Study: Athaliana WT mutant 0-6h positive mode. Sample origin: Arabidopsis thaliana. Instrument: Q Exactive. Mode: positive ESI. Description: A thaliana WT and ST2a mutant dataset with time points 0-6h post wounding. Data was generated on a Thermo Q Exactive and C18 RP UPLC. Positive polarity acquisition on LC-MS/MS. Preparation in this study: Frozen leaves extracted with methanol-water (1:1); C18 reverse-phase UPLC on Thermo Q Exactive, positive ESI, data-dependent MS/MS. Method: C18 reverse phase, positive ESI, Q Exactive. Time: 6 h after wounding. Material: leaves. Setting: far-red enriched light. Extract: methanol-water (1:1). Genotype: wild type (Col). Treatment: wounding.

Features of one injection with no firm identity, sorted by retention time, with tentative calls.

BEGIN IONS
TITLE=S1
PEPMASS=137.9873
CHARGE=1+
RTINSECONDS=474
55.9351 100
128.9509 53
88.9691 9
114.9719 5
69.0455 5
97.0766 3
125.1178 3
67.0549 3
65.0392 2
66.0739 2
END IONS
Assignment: Reads as inorganic or metal-containing ion.

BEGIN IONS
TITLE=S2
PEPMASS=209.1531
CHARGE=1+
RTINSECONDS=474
91.0547 100 C7H7+ loss of C6H14O2
84.9603 76
151.1118 47 C10H15O+ loss of C3H6O
177.0442 42
119.0494 37
92.0580 29
162.9915 27
144.9808 26
79.0548 23 C6H7+ loss of C7H14O2
56.9655 23
65.0392 22 C5H5+ loss of C8H16O2
121.1014 22 C9H13+ loss of C4H8O2
147.0440 22
107.0859 21 C8H11+ loss of C5H10O2
191.1430 20 C13H19O+ loss of H2O
93.0614 20
93.0704 17 C7H9+ loss of C6H12O2
121.0650 16 C8H9O+ loss of C5H12O
121.0564 16
95.0497 16 C6H7O+ loss of C7H14O
81.0705 16 C6H9+ loss of C7H12O2
120.0527 15
109.0650 14 C7H9O+ loss of C6H12O
209.1538 14 precursor
149.0513 13
89.0391 13 C7H5+ loss of C6H16O2
95.0860 13 C7H11+ loss of C6H10O2
131.0857 13 C10H11+ loss of C3H10O2
105.0703 13 C8H9+ loss of C5H12O2
55.0549 12 C4H7+ loss of C9H14O2
149.1326 12 C11H17+ loss of C2H4O2
149.0961 12 C10H13O+ loss of C3H8O
85.9636 12
133.1012 11 C10H13+ loss of C3H8O2
149.0596 11
148.0475 11
END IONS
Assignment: Ion C13H21O2+, likely [M+H]+ of C13H20O2; structure open.

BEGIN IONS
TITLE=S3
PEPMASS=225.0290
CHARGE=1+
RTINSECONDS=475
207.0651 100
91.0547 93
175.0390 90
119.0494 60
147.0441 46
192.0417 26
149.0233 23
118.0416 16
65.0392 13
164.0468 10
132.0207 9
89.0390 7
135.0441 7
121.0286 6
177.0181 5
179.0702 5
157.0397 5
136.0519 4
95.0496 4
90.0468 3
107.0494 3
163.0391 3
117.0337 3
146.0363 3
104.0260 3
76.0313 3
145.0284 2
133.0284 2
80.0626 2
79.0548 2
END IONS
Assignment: Reads as inorganic or metal-containing ion. This scan alone may not settle the call.

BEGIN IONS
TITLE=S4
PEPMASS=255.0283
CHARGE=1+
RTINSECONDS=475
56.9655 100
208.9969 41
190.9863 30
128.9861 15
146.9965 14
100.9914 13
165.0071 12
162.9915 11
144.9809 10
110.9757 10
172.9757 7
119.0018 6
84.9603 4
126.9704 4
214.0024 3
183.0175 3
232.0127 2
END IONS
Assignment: Likely calcium adduct ion: CaC8H11N2O5+.

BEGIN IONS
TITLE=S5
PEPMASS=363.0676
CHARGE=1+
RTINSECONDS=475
207.0652 100 C11H11O4+ loss of C4H5NaO5
91.0548 74 C7H7+ benzyl/tropylium
119.0494 58 C8H7O+
229.0472 58 C11H10NaO4+ loss of C4H6O5
175.0390 55 C10H7O3+ loss of C5H9NaO6
147.0441 42 C9H7O2+ coumaroyl acylium
157.0108 39 C4H6NaO5+
65.0393 9 C5H5+
265.0555 8 C9H13O9+ loss of C6H3Na
149.0234 6 C8H5O3+
301.0556 6 C12H13O9+ loss of C3H3Na
220.0217 6
132.0207 6
157.0398 5
221.0296 5 C7H9O8+ loss of C8H7NaO
89.0391 5 C7H5+
179.0703 4 C10H11O3+ loss of C5H5NaO6
204.0269 3
247.0450 3
135.0442 3
250.0325 2
317.0508 2
319.0662 2
118.0417 2
117.0339 2
129.0336 2
END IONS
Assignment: [M+Na]+ of C15H16O9, probably Sinapoyl malate, COc1cc(C=CC(=O)OC(CC(=O)O)C(=O)O)cc(OC)c1O. Likely class: Cinnamic acids and derivatives.
Ranked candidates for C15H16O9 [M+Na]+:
Sinapoyl malate, COc1cc(C=CC(=O)OC(CC(=O)O)C(=O)O)cc(OC)c1O 71%
none of these 29%

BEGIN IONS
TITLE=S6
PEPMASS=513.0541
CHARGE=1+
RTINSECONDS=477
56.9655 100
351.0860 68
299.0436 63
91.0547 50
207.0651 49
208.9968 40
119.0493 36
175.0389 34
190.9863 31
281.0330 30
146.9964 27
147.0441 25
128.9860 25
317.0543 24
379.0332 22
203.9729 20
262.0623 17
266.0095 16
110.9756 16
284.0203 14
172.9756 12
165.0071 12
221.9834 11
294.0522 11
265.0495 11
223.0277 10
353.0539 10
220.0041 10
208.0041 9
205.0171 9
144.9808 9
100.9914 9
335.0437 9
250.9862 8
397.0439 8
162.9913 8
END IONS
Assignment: Likely calcium adduct ion: CaC18H18N4O10Na+.

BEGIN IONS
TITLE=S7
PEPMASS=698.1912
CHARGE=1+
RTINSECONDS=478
207.0651 100 C11H11O4+
91.0547 39 C7H7+
119.0493 36 C8H7O+
175.0389 29 C10H7O3+
147.0440 27 C9H7O2+
65.0393 6 C5H5+
132.0206 4
179.0702 3
149.0232 3
157.0394 3
89.0391 2
135.0441 2
END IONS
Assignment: Ion C30H36NO18+, likely [M+NH4]+ of C30H32O18; structure open.

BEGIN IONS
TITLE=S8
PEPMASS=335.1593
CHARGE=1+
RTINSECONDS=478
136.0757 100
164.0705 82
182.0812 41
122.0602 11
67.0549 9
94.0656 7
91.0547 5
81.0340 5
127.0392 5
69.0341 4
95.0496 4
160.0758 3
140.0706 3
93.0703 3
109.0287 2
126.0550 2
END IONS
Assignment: Ranked ion formulas (unconfirmed): C17H23N2O5+ (score 0.73, explains 100%). If right, neutral C17H22N2O5, [M+H]+. If C17H23N2O5+: assigned ions: 182.0812 C9H12NO3+, 164.0705 C9H10NO2+, 136.0757 C8H10NO+, 127.0392 C6H7O3+, 122.0602 C7H8NO+, 94.0656 C6H8N+, 91.0547 C7H7+, 81.0340 C5H5O+, 69.0341 C4H5O+, 67.0549 C5H7+.

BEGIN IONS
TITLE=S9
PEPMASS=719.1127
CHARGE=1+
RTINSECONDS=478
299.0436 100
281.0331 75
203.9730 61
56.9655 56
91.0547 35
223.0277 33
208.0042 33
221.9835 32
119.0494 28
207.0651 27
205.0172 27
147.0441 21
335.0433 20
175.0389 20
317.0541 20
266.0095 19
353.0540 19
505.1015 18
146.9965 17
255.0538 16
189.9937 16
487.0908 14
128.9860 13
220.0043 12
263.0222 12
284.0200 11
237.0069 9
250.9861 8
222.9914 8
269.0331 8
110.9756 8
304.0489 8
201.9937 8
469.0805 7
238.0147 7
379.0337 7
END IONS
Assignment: Fragments with one fitting formula: 91.0547 C7H7+. Possible markers: 91.0547 (benzyl or tropylium). Ranked ion formulas (unconfirmed): C28H31O20S+ (score 0.40, explains 90%).

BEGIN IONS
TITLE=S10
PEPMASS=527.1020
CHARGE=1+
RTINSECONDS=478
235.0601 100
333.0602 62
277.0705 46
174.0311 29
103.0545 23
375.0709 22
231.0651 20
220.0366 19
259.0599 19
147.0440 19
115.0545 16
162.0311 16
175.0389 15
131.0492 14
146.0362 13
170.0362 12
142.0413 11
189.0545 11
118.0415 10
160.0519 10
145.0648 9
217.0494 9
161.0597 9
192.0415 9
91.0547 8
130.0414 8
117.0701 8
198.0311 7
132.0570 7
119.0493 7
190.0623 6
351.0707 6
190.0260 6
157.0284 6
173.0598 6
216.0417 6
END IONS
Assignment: Fragments with one fitting formula: 117.0701 C9H9+, 115.0545 C9H7+, 103.0545 C8H7+, 91.0547 C7H7+.

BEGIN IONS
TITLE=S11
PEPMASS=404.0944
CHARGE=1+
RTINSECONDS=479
207.0652 100 C11H11O4+ loss of C6H8NNaO5
229.0472 61 C11H10NaO4+ loss of C6H9NO5
91.0547 51 C7H7+
119.0494 47 C8H7O+
175.0390 35 C10H7O3+
157.0108 34 C4H6NaO5+
147.0441 32 C9H7O2+
65.0392 6 C5H5+
132.0207 4
149.0233 4 C8H5O3+
179.0703 4
164.0466 3
157.0396 3
301.0558 3
135.0441 2
239.0765 2
END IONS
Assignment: Best ion formula, uncertain: C17H19NNaO9+.

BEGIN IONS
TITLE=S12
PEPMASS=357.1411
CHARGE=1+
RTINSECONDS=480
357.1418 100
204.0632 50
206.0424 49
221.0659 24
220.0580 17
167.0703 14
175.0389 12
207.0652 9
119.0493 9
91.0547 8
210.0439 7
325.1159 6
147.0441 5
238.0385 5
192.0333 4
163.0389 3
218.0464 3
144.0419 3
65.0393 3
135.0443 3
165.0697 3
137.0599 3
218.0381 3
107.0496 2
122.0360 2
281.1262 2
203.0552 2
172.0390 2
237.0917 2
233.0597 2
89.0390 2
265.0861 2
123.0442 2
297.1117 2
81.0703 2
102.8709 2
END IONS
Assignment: Mass differences fit CH4O to 325.1159. Fragments with one fitting formula: 91.0547 C7H7+, 65.0393 C5H5+. Possible markers: 91.0547 (benzyl or tropylium).

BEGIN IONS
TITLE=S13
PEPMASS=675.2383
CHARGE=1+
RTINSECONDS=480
136.0758 100 C8H10NO+
164.0706 91 C9H10NO2+
182.0813 90 C9H12NO3+
122.0602 12 C7H8NO+
67.0549 7 C5H7+
94.0655 5 C6H8N+
91.0548 4
95.0496 3
108.0812 3
END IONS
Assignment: Ion C32H39N2O14+, likely [2M+H]+ of C16H19NO7; structure open. This ion alone may not settle the call.

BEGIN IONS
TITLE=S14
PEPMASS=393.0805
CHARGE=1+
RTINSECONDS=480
235.0600 100 C12H11O5+ loss of C6H6O5
333.0601 63
174.0311 32 C10H6O3+•
103.0546 28 C8H7+
147.0441 24 C9H7O2+
146.0361 20 C9H6O2+•
162.0312 19 C9H6O3+•
220.0365 18 C11H8O5+•
115.0545 17 C9H7+
118.0415 16 C8H6O+•
277.0705 14 C14H13O6+ loss of C4H4O4
131.0492 13 C9H7O+
145.0647 13 C10H9O+
175.0390 13 C10H7O3+
91.0547 12 C7H7+
217.0495 10 C12H9O4+ loss of C6H8O6
119.0493 10 C8H7O+
231.0649 9
157.0284 9
161.0598 9 C10H9O2+
130.0414 8
117.0702 8 C9H9+
189.0546 8 C11H9O3+
129.0336 8 C9H5O+
192.0417 8
191.0701 8 C11H11O3+
207.0651 7 C11H11O4+ loss of C7H6O6
259.0600 7 C14H11O5+ loss of C4H6O5
159.0440 7 C10H7O2+
173.0596 7 C11H9O2+
190.0622 7
102.0468 7
190.0262 6
99.0081 6 C4H3O3+
160.0520 6
142.0413 6
END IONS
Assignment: Best ion formula, uncertain: C18H17O10+.

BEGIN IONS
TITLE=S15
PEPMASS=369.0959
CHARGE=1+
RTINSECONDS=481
369.0966 100 precursor
309.0755 51
248.0466 42
220.0518 40 C15H8O2+•
221.0596 27 C15H9O2+ loss of C5H8O5
337.0702 24
265.0493 23
165.0699 23 C13H9+
192.0569 21 C14H8O+•
266.0572 20 C16H10O4+•
237.0545 19 C15H9O3+ loss of C5H8O4
249.0546 19 C16H9O3+ loss of C4H8O4
251.0338 15
181.0648 14 C13H9O+ loss of C7H8O6
294.0519 14
223.0390 13
263.0701 13
207.0650 12 C11H11O4+ loss of C9H6O3
359.1120 12
341.1016 12
236.0468 11 C15H8O3+•
326.0782 11
164.0619 10 C13H8+•
311.0547 9
354.0729 8
209.0597 8 C14H9O2+ loss of C6H8O5
295.0603 8 C17H11O5+ loss of C3H6O2
268.0362 7
210.0674 7 C14H10O2+•
252.0415 7 C15H8O4+•
175.0390 7 C10H7O3+ loss of C10H10O4
163.0541 7 C13H7+
276.0415 7
293.0442 7
91.0548 7 C7H7+
238.0625 7 C15H10O3+•
END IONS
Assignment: Best ion formula, uncertain: C20H17O7+.
